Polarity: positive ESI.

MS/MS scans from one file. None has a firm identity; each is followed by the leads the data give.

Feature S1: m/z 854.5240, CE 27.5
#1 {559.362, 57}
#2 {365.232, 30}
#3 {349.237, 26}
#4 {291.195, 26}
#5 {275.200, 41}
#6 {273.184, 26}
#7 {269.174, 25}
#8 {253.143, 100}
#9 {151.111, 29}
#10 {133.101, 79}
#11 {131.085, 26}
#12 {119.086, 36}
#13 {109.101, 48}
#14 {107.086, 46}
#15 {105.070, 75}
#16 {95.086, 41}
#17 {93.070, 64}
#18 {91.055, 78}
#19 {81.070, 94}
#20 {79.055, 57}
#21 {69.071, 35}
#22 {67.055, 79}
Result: By mass alone: 133.101 C10H13+, 131.085 C10H11+, 119.086 C9H11+, 109.101 C8H13+, 107.086 C8H11+, 105.070 C8H9+, 95.086 C7H11+, 93.070 C7H9+, 91.055 C7H7+, 81.070 C6H9+, 79.055 C6H7+, 69.071 C5H9+, 67.055 C5H7+. Commonly read as 91.055 (benzyl or tropylium), though other structures fit.

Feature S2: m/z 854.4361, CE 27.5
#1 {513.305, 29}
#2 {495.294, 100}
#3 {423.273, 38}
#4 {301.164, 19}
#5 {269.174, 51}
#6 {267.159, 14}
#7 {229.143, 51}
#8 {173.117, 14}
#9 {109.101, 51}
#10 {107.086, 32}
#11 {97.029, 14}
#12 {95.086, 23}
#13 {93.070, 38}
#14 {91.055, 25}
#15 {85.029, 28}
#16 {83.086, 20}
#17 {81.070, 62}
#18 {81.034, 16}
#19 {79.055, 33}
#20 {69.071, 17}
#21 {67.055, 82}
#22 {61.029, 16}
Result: By mass alone: 109.101 C8H13+, 107.086 C8H11+, 97.029 C5H5O2+, 95.086 C7H11+, 93.070 C7H9+, 91.055 C7H7+, 85.029 C4H5O2+, 83.086 C6H11+, 81.070 C6H9+, 81.034 C5H5O+, 79.055 C6H7+, 69.071 C5H9+, 67.055 C5H7+. Commonly read as 91.055 (benzyl or tropylium), though other structures fit.

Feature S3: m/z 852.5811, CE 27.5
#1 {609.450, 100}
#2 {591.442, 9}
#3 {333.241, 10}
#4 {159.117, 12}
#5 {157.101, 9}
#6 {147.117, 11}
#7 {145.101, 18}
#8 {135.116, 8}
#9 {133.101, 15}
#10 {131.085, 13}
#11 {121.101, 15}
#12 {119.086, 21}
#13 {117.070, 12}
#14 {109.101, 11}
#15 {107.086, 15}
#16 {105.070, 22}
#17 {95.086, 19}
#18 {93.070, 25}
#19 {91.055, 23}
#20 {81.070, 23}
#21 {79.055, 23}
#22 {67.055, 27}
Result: By mass alone: 159.117 C12H15+, 157.101 C12H13+, 147.117 C11H15+, 145.101 C11H13+, 135.116 C10H15+, 133.101 C10H13+, 131.085 C10H11+, 121.101 C9H13+, 119.086 C9H11+, 117.070 C9H9+, 109.101 C8H13+, 107.086 C8H11+, 105.070 C8H9+, 95.086 C7H11+, 93.070 C7H9+, 91.055 C7H7+, 81.070 C6H9+, 79.055 C6H7+, 67.055 C5H7+. Commonly read as 91.055 (benzyl or tropylium), though other structures fit.

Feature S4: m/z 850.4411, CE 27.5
#1 {491.299, 91} (C28H43O7+)
#2 {473.289, 100} (C28H41O6+)
#3 {285.169, 22} (C15H25O5+)
#4 {281.174, 90} (C16H25O4+)
#5 {267.159, 31} (C15H23O4+)
#6 {211.132, 21} (C12H19O3+)
#7 {207.138, 23} (C13H19O2+)
#8 {193.122, 22} (C12H17O2+)
#9 {171.117, 17} (C13H15+)
#10 {147.117, 30} (C11H15+)
#11 {129.070, 15} (C10H9+)
#12 {119.086, 23} (C9H11+)
#13 {105.070, 32} (C8H9+)
#14 {95.086, 17} (C7H11+)
#15 {95.049, 24} (C6H7O+)
#16 {93.070, 47} (C7H9+)
#17 {91.055, 43} (C7H7+)
#18 {83.050, 14} (C5H7O+)
#19 {81.070, 32} (C6H9+)
#20 {81.034, 41} (C5H5O+)
#21 {79.055, 49} (C6H7+)
#22 {67.055, 31} (C5H7+)
Result: Ion C40H68NO18+, likely [M+NH4]+ of C40H64O18; structure open. Confidence 0.85.

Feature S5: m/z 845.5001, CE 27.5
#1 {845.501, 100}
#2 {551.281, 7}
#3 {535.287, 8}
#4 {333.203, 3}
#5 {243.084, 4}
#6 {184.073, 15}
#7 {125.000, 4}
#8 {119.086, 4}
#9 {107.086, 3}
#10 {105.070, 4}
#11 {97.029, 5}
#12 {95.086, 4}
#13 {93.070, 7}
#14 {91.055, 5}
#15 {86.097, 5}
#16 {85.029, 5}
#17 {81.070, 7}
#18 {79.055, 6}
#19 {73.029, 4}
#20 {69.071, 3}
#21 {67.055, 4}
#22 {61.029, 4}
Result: By mass alone: 119.086 C9H11+, 107.086 C8H11+, 105.070 C8H9+, 97.029 C5H5O2+, 95.086 C7H11+, 93.070 C7H9+, 91.055 C7H7+, 86.097 C5H12N+, 85.029 C4H5O2+, 81.070 C6H9+, 79.055 C6H7+, 73.029 C3H5O2+, 69.071 C5H9+, 67.055 C5H7+. Commonly read as 91.055 (benzyl or tropylium), though other structures fit.

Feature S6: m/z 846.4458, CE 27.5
#1 {488.308, 9}
#2 {487.305, 100} (C29H43O6+)
#3 {281.174, 34} (C16H25O4+)
#4 {207.138, 12} (C13H19O2+)
#5 {189.127, 6} (C13H17O+)
#6 {171.117, 14} (C13H15+)
#7 {161.132, 7} (C12H17+)
#8 {147.117, 19} (C11H15+)
#9 {145.101, 5} (C11H13+)
#10 {133.101, 5} (C10H13+)
#11 {129.070, 9} (C10H9+)
#12 {119.086, 11} (C9H11+)
#13 {107.086, 8} (C8H11+)
#14 {105.070, 18} (C8H9+)
#15 {95.086, 11} (C7H11+)
#16 {95.050, 9} (C6H7O+)
#17 {93.070, 32} (C7H9+)
#18 {91.055, 23} (C7H7+)
#19 {83.050, 6} (C5H7O+)
#20 {81.070, 16} (C6H9+)
#21 {79.055, 32} (C6H7+)
#22 {67.055, 18} (C5H7+)
Result: Ion C41H68NO17+, likely [M+NH4]+ of C41H64O17; structure open. Confidence 0.81.

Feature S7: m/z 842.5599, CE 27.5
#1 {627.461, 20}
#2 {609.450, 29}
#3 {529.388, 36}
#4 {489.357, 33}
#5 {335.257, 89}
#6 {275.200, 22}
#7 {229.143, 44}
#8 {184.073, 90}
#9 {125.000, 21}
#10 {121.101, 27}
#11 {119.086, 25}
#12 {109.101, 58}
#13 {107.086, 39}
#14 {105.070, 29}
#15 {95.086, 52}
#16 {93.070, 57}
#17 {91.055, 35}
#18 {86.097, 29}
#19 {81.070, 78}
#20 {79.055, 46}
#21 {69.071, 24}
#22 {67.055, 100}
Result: By mass alone: 121.101 C9H13+, 119.086 C9H11+, 109.101 C8H13+, 107.086 C8H11+, 105.070 C8H9+, 95.086 C7H11+, 93.070 C7H9+, 91.055 C7H7+, 86.097 C5H12N+, 81.070 C6H9+, 79.055 C6H7+, 69.071 C5H9+, 67.055 C5H7+. Commonly read as 91.055 (benzyl or tropylium), though other structures fit.

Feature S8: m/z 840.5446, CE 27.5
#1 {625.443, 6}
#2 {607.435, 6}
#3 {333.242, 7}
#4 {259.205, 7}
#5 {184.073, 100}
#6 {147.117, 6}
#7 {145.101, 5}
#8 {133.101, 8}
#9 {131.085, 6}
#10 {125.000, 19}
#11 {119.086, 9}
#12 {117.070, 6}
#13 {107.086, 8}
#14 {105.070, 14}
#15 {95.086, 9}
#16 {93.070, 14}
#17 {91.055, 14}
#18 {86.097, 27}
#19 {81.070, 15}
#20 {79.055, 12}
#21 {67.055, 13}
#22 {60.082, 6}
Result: By mass alone: 147.117 C11H15+, 145.101 C11H13+, 133.101 C10H13+, 131.085 C10H11+, 119.086 C9H11+, 117.070 C9H9+, 107.086 C8H11+, 105.070 C8H9+, 95.086 C7H11+, 93.070 C7H9+, 91.055 C7H7+, 86.097 C5H12N+, 81.070 C6H9+, 79.055 C6H7+.

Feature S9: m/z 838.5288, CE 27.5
#1 {623.429, 48}
#2 {543.367, 100} (C33H51O6+)
#3 {529.352, 32} (C32H49O6+)
#4 {349.237, 65} (C21H33O4+)
#5 {275.200, 89} (C18H27O2+)
#6 {269.174, 23} (C15H25O4+)
#7 {147.117, 20} (C11H15+)
#8 {145.101, 21} (C11H13+)
#9 {133.101, 46} (C10H13+)
#10 {131.085, 25} (C10H11+)
#11 {119.086, 43} (C9H11+)
#12 {117.070, 20} (C9H9+)
#13 {107.086, 28} (C8H11+)
#14 {105.070, 80} (C8H9+)
#15 {97.065, 32} (C6H9O+)
#16 {95.086, 37} (C7H11+)
#17 {93.070, 48} (C7H9+)
#18 {91.055, 66} (C7H7+)
#19 {81.070, 72} (C6H9+)
#20 {79.055, 48} (C6H7+)
#21 {69.071, 41} (C5H9+)
#22 {67.055, 52} (C5H7+)
Result: Tentative composition C45H76NO13+. Confidence 0.51.

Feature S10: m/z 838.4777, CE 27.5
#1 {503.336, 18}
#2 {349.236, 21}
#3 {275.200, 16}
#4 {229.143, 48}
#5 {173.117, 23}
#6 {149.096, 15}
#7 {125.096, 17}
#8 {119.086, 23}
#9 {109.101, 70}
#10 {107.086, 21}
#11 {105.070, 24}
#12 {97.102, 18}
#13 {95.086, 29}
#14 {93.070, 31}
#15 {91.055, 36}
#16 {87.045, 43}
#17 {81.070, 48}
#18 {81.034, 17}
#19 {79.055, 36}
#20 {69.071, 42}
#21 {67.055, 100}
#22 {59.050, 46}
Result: By mass alone: 173.117 C9H17O3+, 149.096 C10H13O+, 125.096 C8H13O+, 119.086 C9H11+, 109.101 C8H13+, 107.086 C8H11+, 105.070 C8H9+, 97.102 C7H13+, 95.086 C7H11+, 93.070 C7H9+, 91.055 C7H7+, 87.045 C4H7O2+, 81.070 C6H9+, 81.034 C5H5O+, 79.055 C6H7+, 69.071 C5H9+, 67.055 C5H7+. Commonly read as 91.055 (benzyl or tropylium), though other structures fit.

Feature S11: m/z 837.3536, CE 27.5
#1 {773.301, 35} (C40H45N4O12+ (C2H8O2 lost))
#2 {714.286, 15} (C35H44N3O13+)
#3 {682.260, 76} (C34H40N3O12+)
#4 {643.275, 31}
#5 {611.249, 100}
#6 {458.171, 25} (C26H24N3O5+)
#7 {416.160, 16} (C24H22N3O4+)
#8 {399.158, 22}
#9 {398.150, 15} (C24H20N3O3+)
#10 {367.129, 25} (C20H19N2O5+)
#11 {357.145, 23} (C19H21N2O5+)
#12 {339.134, 26} (C19H19N2O4+)
#13 {325.118, 19} (C18H17N2O4+)
#14 {287.138, 15} (C16H19N2O3+)
#15 {279.112, 14} (C17H15N2O2+)
#16 {269.128, 14} (C16H17N2O2+)
#17 {204.065, 33} (C11H10NO3+)
#18 {190.049, 16} (C10H8NO3+)
#19 {172.039, 18} (C10H6NO2+)
#20 {166.086, 28} (C9H12NO2+)
#21 {138.091, 15} (C8H12NO+)
#22 {136.076, 14} (C8H10NO+)
Result: Ion C42H53N4O14+, likely [M+H]+ of C42H52N4O14; structure open. Likely class: Tetrapyrroles and derivatives. Confidence 0.88.

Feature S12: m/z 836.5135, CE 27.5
#1 {640.427, 10}
#2 {639.425, 100} (C39H59O7+)
#3 {365.232, 25} (C21H33O5+)
#4 {349.237, 27} (C21H33O4+)
#5 {291.195, 32} (C18H27O3+)
#6 {275.200, 52} (C18H27O2+)
#7 {145.101, 12} (C11H13+)
#8 {133.101, 23} (C10H13+)
#9 {131.085, 15} (C10H11+)
#10 {119.086, 24} (C9H11+)
#11 {117.070, 12} (C9H9+)
#12 {107.086, 12} (C8H11+)
#13 {107.049, 12} (C7H7O+)
#14 {105.070, 44} (C8H9+)
#15 {97.065, 23} (C6H9O+)
#16 {95.086, 19} (C7H11+)
#17 {93.070, 22} (C7H9+)
#18 {91.055, 35} (C7H7+)
#19 {81.070, 36} (C6H9+)
#20 {79.055, 22} (C6H7+)
#21 {69.071, 29} (C5H9+)
#22 {67.055, 26} (C5H7+)
Result: Ion C45H74NO13+, likely [M+NH4]+ of C45H70O13; structure open. Confidence 0.87.

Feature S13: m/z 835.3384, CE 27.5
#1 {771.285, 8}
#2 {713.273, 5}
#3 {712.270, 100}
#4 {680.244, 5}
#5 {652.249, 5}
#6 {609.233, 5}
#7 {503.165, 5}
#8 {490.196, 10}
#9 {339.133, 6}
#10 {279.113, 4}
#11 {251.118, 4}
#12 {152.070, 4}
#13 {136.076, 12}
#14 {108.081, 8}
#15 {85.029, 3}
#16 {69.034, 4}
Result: By mass alone: 136.076 C8H10NO+, 108.081 C7H10N+.

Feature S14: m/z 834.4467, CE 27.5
#1 {475.305, 100} (C28H43O6+)
#2 {281.174, 18} (C16H25O4+)
#3 {269.174, 18} (C15H25O4+)
#4 {207.138, 6} (C13H19O2+)
#5 {171.117, 7} (C13H15+)
#6 {149.132, 8} (C11H17+)
#7 {147.117, 10} (C11H15+)
#8 {133.101, 5} (C10H13+)
#9 {129.070, 5} (C10H9+)
#10 {121.101, 6} (C9H13+)
#11 {119.086, 6} (C9H11+)
#12 {107.086, 11} (C8H11+)
#13 {105.070, 10} (C8H9+)
#14 {95.086, 10} (C7H11+)
#15 {95.050, 6} (C6H7O+)
#16 {93.070, 28} (C7H9+)
#17 {91.055, 17} (C7H7+)
#18 {83.086, 5} (C6H11+)
#19 {81.070, 25} (C6H9+)
#20 {79.055, 21} (C6H7+)
#21 {69.071, 7} (C5H9+)
#22 {67.055, 21} (C5H7+)
Result: Ion C40H68NO17+, likely [M+NH4]+ of C40H64O17; structure open. Confidence 0.81.

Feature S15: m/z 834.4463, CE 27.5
#1 {475.305, 100} (C28H43O6+)
#2 {281.174, 17} (C16H25O4+)
#3 {269.174, 20} (C15H25O4+)
#4 {207.138, 6} (C13H19O2+)
#5 {171.116, 7} (C13H15+)
#6 {149.132, 8} (C11H17+)
#7 {147.117, 11} (C11H15+)
#8 {133.101, 5} (C10H13+)
#9 {121.101, 6} (C9H13+)
#10 {119.086, 8} (C9H11+)
#11 {107.086, 12} (C8H11+)
#12 {105.070, 11} (C8H9+)
#13 {95.086, 10} (C7H11+)
#14 {95.050, 7} (C6H7O+)
#15 {93.070, 30} (C7H9+)
#16 {91.055, 16} (C7H7+)
#17 {83.086, 5} (C6H11+)
#18 {83.050, 5} (C5H7O+)
#19 {81.070, 25} (C6H9+)
#20 {79.055, 25} (C6H7+)
#21 {69.071, 8} (C5H9+)
#22 {67.055, 22} (C5H7+)
Result: Ion C40H68NO17+, likely [M+NH4]+ of C40H64O17; structure open. Confidence 0.81.

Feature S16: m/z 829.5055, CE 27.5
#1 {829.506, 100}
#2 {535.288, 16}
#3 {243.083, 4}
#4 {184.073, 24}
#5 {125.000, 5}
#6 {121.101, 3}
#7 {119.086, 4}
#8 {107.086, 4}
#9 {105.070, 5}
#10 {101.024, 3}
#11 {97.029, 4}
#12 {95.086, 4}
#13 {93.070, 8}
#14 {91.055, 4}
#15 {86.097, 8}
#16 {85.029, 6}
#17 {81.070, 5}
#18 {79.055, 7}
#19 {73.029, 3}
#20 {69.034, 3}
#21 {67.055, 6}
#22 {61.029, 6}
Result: By mass alone: 121.101 C9H13+, 119.086 C9H11+, 107.086 C8H11+, 105.070 C8H9+, 101.024 C4H5O3+, 97.029 C5H5O2+, 95.086 C7H11+, 93.070 C7H9+, 91.055 C7H7+, 86.097 C5H12N+, 85.029 C4H5O2+, 81.070 C6H9+, 79.055 C6H7+, 73.029 C3H5O2+. Commonly read as 91.055 (benzyl or tropylium), though other structures fit.

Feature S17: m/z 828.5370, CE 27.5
#1 {184.073, 100} (C5H15NO4P+)
#2 {125.000, 18} (C2H6O4P+)
#3 {86.097, 30} (C5H12N+)
#4 {71.074, 3}
#5 {60.082, 6} (C3H10N+)
Result: Tentative composition C44H79NO11P+. Likely class: Glycerophospholipids. Confidence 0.87.

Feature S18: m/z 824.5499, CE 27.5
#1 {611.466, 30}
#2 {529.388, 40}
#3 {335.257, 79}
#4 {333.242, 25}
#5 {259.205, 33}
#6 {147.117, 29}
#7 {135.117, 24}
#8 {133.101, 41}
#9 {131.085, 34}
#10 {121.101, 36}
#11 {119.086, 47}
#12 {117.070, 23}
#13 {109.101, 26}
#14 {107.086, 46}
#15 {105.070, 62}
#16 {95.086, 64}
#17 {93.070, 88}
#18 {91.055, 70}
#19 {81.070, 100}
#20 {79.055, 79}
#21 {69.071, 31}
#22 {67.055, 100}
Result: By mass alone: 147.117 C11H15+, 135.117 C10H15+, 133.101 C10H13+, 131.085 C10H11+, 121.101 C9H13+, 119.086 C9H11+, 117.070 C9H9+, 109.101 C8H13+, 107.086 C8H11+, 105.070 C8H9+, 95.086 C7H11+, 93.070 C7H9+, 91.055 C7H7+, 81.070 C6H9+, 79.055 C6H7+, 69.071 C5H9+, 67.055 C5H7+. Commonly read as 91.055 (benzyl or tropylium), though other structures fit.

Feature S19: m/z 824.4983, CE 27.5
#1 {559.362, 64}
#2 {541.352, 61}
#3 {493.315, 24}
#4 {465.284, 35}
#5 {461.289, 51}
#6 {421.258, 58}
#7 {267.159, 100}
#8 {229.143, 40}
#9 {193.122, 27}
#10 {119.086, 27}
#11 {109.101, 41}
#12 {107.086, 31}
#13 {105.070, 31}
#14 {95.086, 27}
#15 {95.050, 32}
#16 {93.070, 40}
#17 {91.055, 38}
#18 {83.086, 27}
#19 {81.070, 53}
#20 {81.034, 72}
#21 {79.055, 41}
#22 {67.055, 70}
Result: By mass alone: 119.086 C9H11+, 109.101 C8H13+, 107.086 C8H11+, 105.070 C8H9+, 95.086 C7H11+, 95.050 C6H7O+, 93.070 C7H9+, 91.055 C7H7+, 83.086 C6H11+, 81.070 C6H9+, 81.034 C5H5O+, 79.055 C6H7+, 67.055 C5H7+. Commonly read as 91.055 (benzyl or tropylium), though other structures fit.

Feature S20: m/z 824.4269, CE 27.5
#1 {465.284, 100} (C26H41O7+)
#2 {447.273, 50} (C26H39O6+)
#3 {285.169, 20} (C15H25O5+)
#4 {267.159, 19} (C15H23O4+)
#5 {255.159, 80} (C14H23O4+)
#6 {211.132, 24} (C12H19O3+)
#7 {193.122, 25} (C12H17O2+)
#8 {135.117, 37} (C10H15+)
#9 {121.101, 12} (C9H13+)
#10 {119.086, 13} (C9H11+)
#11 {107.086, 25} (C8H11+)
#12 {105.070, 13} (C8H9+)
#13 {95.049, 15} (C6H7O+)
#14 {93.070, 33} (C7H9+)
#15 {91.055, 22} (C7H7+)
#16 {85.029, 17} (C4H5O2+)
#17 {83.086, 14} (C6H11+)
#18 {83.050, 13} (C5H7O+)
#19 {81.070, 24} (C6H9+)
#20 {81.034, 38} (C5H5O+)
#21 {79.055, 32} (C6H7+)
#22 {67.055, 33} (C5H7+)
Result: Ion C38H66NO18+, likely [M+NH4]+ of C38H62O18; structure open. Confidence 0.86.

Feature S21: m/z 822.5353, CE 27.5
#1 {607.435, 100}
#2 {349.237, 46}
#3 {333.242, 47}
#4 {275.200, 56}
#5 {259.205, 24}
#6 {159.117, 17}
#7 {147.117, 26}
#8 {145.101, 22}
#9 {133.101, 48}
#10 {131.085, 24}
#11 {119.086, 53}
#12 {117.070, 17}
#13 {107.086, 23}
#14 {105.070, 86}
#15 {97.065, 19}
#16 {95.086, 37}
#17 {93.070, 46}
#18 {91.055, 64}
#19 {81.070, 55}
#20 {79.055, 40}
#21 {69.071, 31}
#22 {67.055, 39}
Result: By mass alone: 159.117 C12H15+, 147.117 C11H15+, 145.101 C11H13+, 133.101 C10H13+, 131.085 C10H11+, 119.086 C9H11+, 117.070 C9H9+, 107.086 C8H11+, 105.070 C8H9+, 97.065 C6H9O+, 95.086 C7H11+, 93.070 C7H9+, 91.055 C7H7+, 81.070 C6H9+, 79.055 C6H7+, 69.071 C5H9+, 67.055 C5H7+. Commonly read as 91.055 (benzyl or tropylium), though other structures fit.

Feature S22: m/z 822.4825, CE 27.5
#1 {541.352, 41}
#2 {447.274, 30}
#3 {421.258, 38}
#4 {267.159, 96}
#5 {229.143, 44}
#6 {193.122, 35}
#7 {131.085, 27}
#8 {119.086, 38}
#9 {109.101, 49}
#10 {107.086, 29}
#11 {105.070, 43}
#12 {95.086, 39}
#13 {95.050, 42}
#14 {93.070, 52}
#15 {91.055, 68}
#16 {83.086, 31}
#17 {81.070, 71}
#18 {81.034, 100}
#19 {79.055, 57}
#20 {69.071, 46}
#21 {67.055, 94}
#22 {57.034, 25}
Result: By mass alone: 131.085 C10H11+, 119.086 C9H11+, 109.101 C8H13+, 107.086 C8H11+, 105.070 C8H9+, 95.086 C7H11+, 95.050 C6H7O+, 93.070 C7H9+, 91.055 C7H7+, 83.086 C6H11+, 81.070 C6H9+, 81.034 C5H5O+, 79.055 C6H7+, 69.071 C5H9+, 67.055 C5H7+. Commonly read as 91.055 (benzyl or tropylium), though other structures fit.
